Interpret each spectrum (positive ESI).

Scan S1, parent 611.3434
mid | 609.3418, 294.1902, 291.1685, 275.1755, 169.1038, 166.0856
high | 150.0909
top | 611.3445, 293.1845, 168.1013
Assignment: Likely formula C33H46N4O7 ([M+H]+, ion C33H47N4O7+). Likely class: Tetrapyrroles and derivatives. This scan alone may not settle the call. Estimated probability 0.78. Observed at 260 s.
Peak assignments: 150.0909 = C9H12NO+ | 166.0856 = C9H12NO2+ | 168.1013 = C9H14NO2+ | 275.1755 = C16H23N2O2+ | 291.1685 = C16H23N2O3+ | 293.1845 = C16H25N2O3+

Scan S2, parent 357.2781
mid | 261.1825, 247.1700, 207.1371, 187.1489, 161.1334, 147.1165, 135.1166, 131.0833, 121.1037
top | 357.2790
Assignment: The ion is C24H37O2+. Observed at 260 s.

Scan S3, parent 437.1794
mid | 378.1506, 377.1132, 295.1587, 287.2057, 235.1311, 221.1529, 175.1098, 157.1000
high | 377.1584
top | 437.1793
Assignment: Best ion formula, uncertain: C20H30NaO9+. This scan alone may not settle the call. Observed at 261 s.

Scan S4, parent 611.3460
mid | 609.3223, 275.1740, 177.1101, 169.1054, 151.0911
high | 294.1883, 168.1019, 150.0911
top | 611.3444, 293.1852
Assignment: Likely formula C33H46N4O7 ([M+H]+, ion C33H47N4O7+). This scan alone may not settle the call. Estimated probability 0.75. Observed at 261 s.
Peak assignments: 150.0911 = C9H12NO+ | 168.1019 = C9H14NO2+ | 275.1740 = C16H23N2O2+ | 293.1852 = C16H25N2O3+ | 611.3444 = C33H47N4O7+ (precursor)

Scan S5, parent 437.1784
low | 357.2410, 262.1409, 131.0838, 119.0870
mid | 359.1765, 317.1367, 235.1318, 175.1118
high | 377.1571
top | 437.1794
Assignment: Best ion formula, uncertain: C20H30NaO9+. Estimated probability 0.63. Observed at 261 s.
Peak assignments: 175.1118 = C12H15O+ | 235.1318 = C14H19O3+ | 377.1571 = C18H26NaO7+ (loss of C2H4O2) | 437.1794 = C20H30NaO9+ (precursor)

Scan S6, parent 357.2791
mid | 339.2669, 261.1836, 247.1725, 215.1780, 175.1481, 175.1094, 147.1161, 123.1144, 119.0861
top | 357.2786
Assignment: Best ion formula, uncertain: C24H37O2+. Observed at 261 s.

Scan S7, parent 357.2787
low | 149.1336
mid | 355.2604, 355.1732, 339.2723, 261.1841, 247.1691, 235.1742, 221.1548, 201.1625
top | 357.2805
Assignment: The ion is C24H37O2+. Observed at 262 s.

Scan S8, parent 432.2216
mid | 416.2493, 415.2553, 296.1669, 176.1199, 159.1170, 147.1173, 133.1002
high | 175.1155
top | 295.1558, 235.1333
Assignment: The ion is C20H34NO9+. This scan alone may not settle the call. Estimated probability 0.90. Observed at 262 s.
Peak assignments: 133.1002 = C10H13+ | 147.1173 = C11H15+ | 159.1170 = C12H15+ | 235.1333 = C14H19O3+ (loss of C6H15NO6) | 295.1558 = C19H21NO2+•

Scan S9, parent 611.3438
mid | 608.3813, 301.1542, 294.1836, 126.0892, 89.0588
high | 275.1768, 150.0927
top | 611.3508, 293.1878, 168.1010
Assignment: Small ions: 89.0588 C4H9O2+. Often a marker: 89.0588 (polyethylene glycol unit); isomers are possible. No confident formula. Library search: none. Observed at 262 s.

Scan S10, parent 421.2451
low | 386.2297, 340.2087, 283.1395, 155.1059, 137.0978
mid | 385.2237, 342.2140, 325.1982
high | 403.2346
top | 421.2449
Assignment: Mass differences fit H2O to 403.2346, 2 H2O to 385.2237. No confident formula. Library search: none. Observed at 263 s.

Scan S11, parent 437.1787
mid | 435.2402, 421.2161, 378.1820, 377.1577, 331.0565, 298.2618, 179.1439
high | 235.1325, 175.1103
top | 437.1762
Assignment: Best ion formula, uncertain: C20H30NaO9+. Observed at 263 s.

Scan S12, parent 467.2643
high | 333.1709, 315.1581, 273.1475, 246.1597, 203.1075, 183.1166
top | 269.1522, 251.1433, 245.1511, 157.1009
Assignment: Likely formula C25H38O8 ([M+H]+, ion C25H39O8+). Estimated probability 0.93. Observed at 264 s.
Peak assignments: 157.1009 = C12H13+ | 183.1166 = C14H15+ | 203.1075 = C13H15O2+ | 246.1597 = C16H22O2+• | 251.1433 = C18H19O+ | 273.1475 = C17H21O3+ (loss of C8H18O5) | 333.1709 = C19H25O5+ (loss of C6H14O3)

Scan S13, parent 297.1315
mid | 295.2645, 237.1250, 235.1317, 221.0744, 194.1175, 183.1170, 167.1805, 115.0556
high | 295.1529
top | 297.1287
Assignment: Best ion formula, uncertain: C13H22NaO6+. This scan alone may not settle the call. Observed at 264 s.

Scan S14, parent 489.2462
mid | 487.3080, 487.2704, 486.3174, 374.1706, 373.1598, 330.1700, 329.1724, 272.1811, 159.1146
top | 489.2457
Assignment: Best ion formula, uncertain: C25H38NaO8+. Observed at 265 s.

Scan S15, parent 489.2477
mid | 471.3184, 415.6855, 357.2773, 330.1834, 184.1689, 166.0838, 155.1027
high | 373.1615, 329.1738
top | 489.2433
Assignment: Best ion formula, uncertain: C25H38NaO8+. This scan alone may not settle the call. Observed at 266 s.

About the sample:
Organism: Homo sapiens
Acquired on: maXis
Study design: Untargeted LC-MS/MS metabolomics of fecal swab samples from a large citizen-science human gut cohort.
Material: feces
Extract: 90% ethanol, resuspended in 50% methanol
Dataset: AmericanGut3K dataset
